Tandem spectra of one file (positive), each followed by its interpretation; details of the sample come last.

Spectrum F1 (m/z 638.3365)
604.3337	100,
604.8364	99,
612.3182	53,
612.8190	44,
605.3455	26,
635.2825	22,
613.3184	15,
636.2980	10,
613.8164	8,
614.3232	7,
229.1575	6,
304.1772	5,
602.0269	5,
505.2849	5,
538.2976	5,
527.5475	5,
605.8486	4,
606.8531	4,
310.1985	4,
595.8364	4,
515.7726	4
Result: Tentative composition C38H42F2N5O2+. Another ion of the same compound would help confirm this. Some main peaks are unassigned, so the spectrum may be mixed. It comes off at 4.1 min.

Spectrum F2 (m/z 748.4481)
133.0850	100,
89.0593	62 <C4H9O2+>,
177.1112	53,
124.0798	51,
146.0927	43,
166.0895	33,
102.0678	26,
144.0764	24,
221.1389	24,
80.0545	23,
117.0893	22 <C6H13O2+>,
87.0436	19 <C4H7O2+>,
188.1036	19,
254.1425	19,
309.1900	15 <C14H29O7+>,
168.1059	15,
155.0982	14,
276.1547	13,
210.1182	12,
73.0274	11 <C3H5O2+>,
190.1213	11 <C12H16NO+>,
265.1445	8,
279.8148	8,
199.1212	8 <C13H15N2+>,
482.2670	8 <C20H40N3O10+>,
232.1292	7,
207.7857	7,
175.0930	7,
134.0900	7,
281.1438	6,
165.0818	6,
353.2240	6,
481.2677	6 <C21H41N2O10+>,
622.0369	6,
291.1493	5 <C19H19N2O+>,
73.0629	5
Result: Tentative composition C32H66N3O16+. It comes off at 5.4 min.
Chance of each structure for C32H65N3O16 [M+H]+: [N-]=[N+]=NCCOCCOCCOCCOCCOCCOCCOCCOCCOCCOCCOCCOCCOCCOCCOCCO: 0.46 | not listed: 0.54

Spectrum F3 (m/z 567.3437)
133.0853	100,
89.0590	79 <C4H9O2+>,
177.1119	73,
102.0665	44,
124.0808	43,
166.0892	43,
144.0768	35,
146.0929	35,
188.1021	25,
87.0443	24 <C4H7O2+>,
210.1153	24,
168.1054	19,
73.0285	19 <C3H5O2+>,
199.1239	18,
80.0552	17,
155.0979	17,
221.1388	16,
232.1293	12,
117.0902	11 <C6H13O2+>,
134.0884	9,
131.0645	8,
551.3126	7,
265.1643	7 <C12H25O6+>,
393.2058	7 <C18H33O9+>,
481.2607	7 <C22H41O11+ (C5H10O lost)>,
174.0703	7,
190.1218	7,
254.1412	7,
175.0956	6 <C8H15O4+>,
90.0626	6,
178.1140	6,
212.1351	6,
58.0414	6,
306.1541	6,
219.1202	5 <C10H19O5+>,
113.0575	5 <C6H9O2+>
Result: Tentative composition C27H51O12+. It comes off at 5.3 min.
Chance of each structure for C27H52O13 [M+H-H2O]+: C#CCOCCOCCOCCOCCOCCOCCOCCOCCOCCOCCOCCOCCO: 0.40 | CC=C(C)C(=O)OCCOCCOCCOCCOCCOCCOCCOCCOCCOCCOCCO: 0.03 | not listed: 0.57

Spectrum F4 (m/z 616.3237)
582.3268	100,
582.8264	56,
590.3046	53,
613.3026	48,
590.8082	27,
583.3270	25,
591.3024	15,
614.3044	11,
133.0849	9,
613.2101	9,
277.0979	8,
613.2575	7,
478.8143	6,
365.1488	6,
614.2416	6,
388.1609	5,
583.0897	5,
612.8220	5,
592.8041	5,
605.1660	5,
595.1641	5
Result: Tentative composition C33H44N4NaO6+. What was isolated is the M+1 isotope of that ion. It comes off at 4.1 min.

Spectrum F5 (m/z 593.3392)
301.1550	100,
180.1008	45 <C10H14NO2+>,
302.1591	20,
299.1371	19 <C17H19N2O3+>,
133.0851	16,
89.0585	6,
303.1681	6,
465.2447	5,
181.1045	5,
124.0747	5,
177.1088	5,
210.1153	4,
279.9209	4,
300.1422	4,
190.1202	4,
188.1011	4,
467.2351	4,
235.7942	4,
305.1825	4
Result: C33H45N4O6+; most likely C33H44N4O6 as [M+H]+. No structure assigned. Class: Tetrapyrroles and derivatives. A better scan would help confirm this. It comes off at 6.7 min.
Chance of each structure for C33H44N4O6 [M+H]+: CCC1=C(C)C(Cc2[nH]c(Cc3[nH]c(CC4NC(=O)C(C)C4CC)c(C)c3CCC(=O)O)c(CCC(=O)O)c2C)=NC1=O: 0.27 | CCC1=C(C)C(Cc2[nH]c(Cc3[nH]c(CC4NC(=O)C(CC)=C4C)c(C)c3CCC(=O)O)c(CCC(=O)O)c2C)NC1=O: 0.05 | not listed: 0.68

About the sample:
Organism or sample type: Homo sapiens
Acquired on: maXis
Preparation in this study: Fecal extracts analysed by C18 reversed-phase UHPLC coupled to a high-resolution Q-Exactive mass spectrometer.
Clinical group: Crohn's disease
Material: feces
Dataset: IBD Severity Part 2 Human Samples
